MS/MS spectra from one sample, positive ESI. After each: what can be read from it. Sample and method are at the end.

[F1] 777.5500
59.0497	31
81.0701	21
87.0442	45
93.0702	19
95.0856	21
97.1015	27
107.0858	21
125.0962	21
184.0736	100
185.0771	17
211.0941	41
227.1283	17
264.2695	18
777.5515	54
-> By mass alone: 107.0858 C8H11+, 97.1015 C7H13+, 95.0856 C7H11+, 93.0702 C7H9+, 87.0442 C4H7O2+, 81.0701 C6H9+, 59.0497 C3H7O+. No confident formula. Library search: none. RT = 6.9 min

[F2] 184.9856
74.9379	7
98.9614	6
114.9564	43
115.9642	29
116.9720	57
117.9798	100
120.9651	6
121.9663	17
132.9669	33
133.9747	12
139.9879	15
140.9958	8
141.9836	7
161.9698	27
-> Likely inorganic or metal-containing ion. RT = 6.9 min

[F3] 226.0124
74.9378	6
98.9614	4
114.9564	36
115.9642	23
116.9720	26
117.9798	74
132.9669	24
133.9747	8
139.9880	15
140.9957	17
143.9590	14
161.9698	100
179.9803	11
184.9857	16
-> Likely inorganic or metal-containing ion. RT = 6.9 min

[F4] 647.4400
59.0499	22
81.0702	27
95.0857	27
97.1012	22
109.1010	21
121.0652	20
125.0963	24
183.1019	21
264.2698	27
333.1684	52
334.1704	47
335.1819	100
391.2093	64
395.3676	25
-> By mass alone: 121.0652 C8H9O+, 109.1010 C8H13+, 97.1012 C7H13+, 95.0857 C7H11+, 81.0702 C6H9+, 59.0499 C3H7O+. No confident formula. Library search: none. RT = 6.9 min

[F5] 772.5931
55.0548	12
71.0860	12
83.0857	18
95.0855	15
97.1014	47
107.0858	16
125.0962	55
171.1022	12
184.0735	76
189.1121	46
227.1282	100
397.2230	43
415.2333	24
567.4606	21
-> By mass alone: 171.1022 C9H15O3+, 107.0858 C8H11+, 97.1014 C7H13+, 95.0855 C7H11+, 83.0857 C6H11+, 71.0860 C5H11+, 55.0548 C4H7+. No confident formula. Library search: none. RT = 6.9 min

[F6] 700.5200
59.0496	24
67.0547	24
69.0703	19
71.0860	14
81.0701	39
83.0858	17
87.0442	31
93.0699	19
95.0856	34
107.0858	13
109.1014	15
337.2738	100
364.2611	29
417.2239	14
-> By mass alone: 109.1014 C8H13+, 107.0858 C8H11+, 95.0856 C7H11+, 93.0699 C7H9+, 87.0442 C4H7O2+, 83.0858 C6H11+, 81.0701 C6H9+, 71.0860 C5H11+, 69.0703 C5H9+, 67.0547 C5H7+, 59.0496 C3H7O+. Formula candidates: C35H74NO12+ (score 0.27, explains 92%). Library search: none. RT = 6.9 min

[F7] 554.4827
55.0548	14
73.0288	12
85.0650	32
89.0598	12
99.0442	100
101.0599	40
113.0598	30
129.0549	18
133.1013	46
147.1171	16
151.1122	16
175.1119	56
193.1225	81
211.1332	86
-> By mass alone: 151.1122 C10H15O+, 147.1171 C11H15+, 129.0549 C6H9O3+, 113.0598 C6H9O2+, 101.0599 C5H9O2+, 99.0442 C5H7O2+, 89.0598 C4H9O2+, 85.0650 C5H9O+, 73.0288 C3H5O2+, 55.0548 C4H7+. No confident formula. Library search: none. RT = 6.9 min

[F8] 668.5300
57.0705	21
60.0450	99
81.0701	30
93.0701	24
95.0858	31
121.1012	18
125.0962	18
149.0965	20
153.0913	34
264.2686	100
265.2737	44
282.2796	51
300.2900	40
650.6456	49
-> By mass alone: 149.0965 C10H13O+, 95.0858 C7H11+, 93.0701 C7H9+, 81.0701 C6H9+, 60.0450 C2H6NO+, 57.0705 C4H9+. Formula candidates: C35H74NO10+ (score 0.12, explains 88%). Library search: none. RT = 6.9 min

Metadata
Organism or sample type: Homo sapiens
MS platform: Q Exactive
Study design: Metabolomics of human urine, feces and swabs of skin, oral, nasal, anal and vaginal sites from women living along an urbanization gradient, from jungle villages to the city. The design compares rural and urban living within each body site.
Material: nasal cavity
Method: C18 positive ESI, Q Exactive
Extract: ethanol-water (9:1)
Clinical group: healthy
Project: Amerindians UrbanizationGradient
